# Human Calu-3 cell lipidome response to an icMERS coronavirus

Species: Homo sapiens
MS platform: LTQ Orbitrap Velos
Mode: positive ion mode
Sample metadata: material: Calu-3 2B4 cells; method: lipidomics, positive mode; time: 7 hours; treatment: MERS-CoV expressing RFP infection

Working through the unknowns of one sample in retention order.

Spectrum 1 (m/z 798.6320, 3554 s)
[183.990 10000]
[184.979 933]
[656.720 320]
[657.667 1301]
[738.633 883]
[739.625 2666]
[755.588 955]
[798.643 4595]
The ion is C46H89NO7P+. A better scan would help confirm this.

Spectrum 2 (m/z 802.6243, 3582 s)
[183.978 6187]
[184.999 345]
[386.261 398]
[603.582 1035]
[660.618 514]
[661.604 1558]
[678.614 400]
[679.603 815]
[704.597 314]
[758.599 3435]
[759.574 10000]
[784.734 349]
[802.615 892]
Tentative composition C45H89NO8P+. A better scan would help confirm this. Estimated probability 0.69.
Annotated peaks: 603.582 = C37H80O3P+ (C8H9NO5 lost); 678.614 = C39H85NO5P+ (C6H4O3 lost)

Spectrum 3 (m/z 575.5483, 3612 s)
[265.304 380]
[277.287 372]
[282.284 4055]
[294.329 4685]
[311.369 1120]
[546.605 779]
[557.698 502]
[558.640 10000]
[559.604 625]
The ion is C37H71N2O2+. A better scan would help confirm this. Much of the strong signal is not assigned to this ion.

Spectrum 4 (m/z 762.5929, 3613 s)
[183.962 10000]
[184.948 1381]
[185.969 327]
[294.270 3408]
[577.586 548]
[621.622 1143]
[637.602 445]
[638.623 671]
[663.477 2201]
The ion is C42H85NO8P+. A better scan would help confirm this. Much of the strong signal is not assigned to this ion.

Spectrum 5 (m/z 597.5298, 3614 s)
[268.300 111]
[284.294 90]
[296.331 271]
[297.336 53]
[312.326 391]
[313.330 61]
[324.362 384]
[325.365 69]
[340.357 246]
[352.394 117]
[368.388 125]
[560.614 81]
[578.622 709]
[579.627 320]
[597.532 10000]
The ion is C37H70N2NaO2+. Another ion of the same compound would help confirm this. Estimated probability 0.95.
Annotated peaks: 268.300 = C18H38N+; 284.294 = C18H38NO+; 296.331 = C20H42N+; 312.326 = C20H42NO+; 324.362 = C22H46N+; 340.357 = C22H46NO+; 352.394 = C24H50N+; 368.388 = C24H50NO+; 597.532 = C37H70N2NaO2+ (precursor)

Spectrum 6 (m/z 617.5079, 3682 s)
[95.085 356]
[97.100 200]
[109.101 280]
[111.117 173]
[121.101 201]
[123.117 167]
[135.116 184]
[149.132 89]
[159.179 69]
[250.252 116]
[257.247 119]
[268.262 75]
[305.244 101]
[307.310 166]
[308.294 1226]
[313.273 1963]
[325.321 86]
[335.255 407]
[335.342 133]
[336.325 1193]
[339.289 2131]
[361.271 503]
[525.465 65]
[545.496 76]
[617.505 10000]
Small ions: 135.116 C10H15+, 123.117 C9H15+, 121.101 C9H13+, 111.117 C8H15+, 109.101 C8H13+, 97.100 C7H13+, 95.085 C7H11+. Candidate ion formulas, none certain: C34H69N2O7+ 0.28. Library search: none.

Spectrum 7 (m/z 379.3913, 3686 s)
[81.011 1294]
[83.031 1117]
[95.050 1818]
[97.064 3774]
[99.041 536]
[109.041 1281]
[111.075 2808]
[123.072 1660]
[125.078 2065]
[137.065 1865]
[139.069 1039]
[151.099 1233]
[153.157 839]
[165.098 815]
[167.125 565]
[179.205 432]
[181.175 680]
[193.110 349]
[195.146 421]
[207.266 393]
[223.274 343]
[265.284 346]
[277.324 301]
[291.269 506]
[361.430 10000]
The ion is C26H51O+. A better scan would help confirm this. Much of the strong signal is not assigned to this ion.

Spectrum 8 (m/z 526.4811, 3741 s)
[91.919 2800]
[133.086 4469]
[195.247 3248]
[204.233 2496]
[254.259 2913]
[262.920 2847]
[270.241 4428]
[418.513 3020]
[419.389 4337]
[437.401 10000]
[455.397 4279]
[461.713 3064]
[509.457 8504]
Tentative composition C32H64NO4+. A better scan would help confirm this.
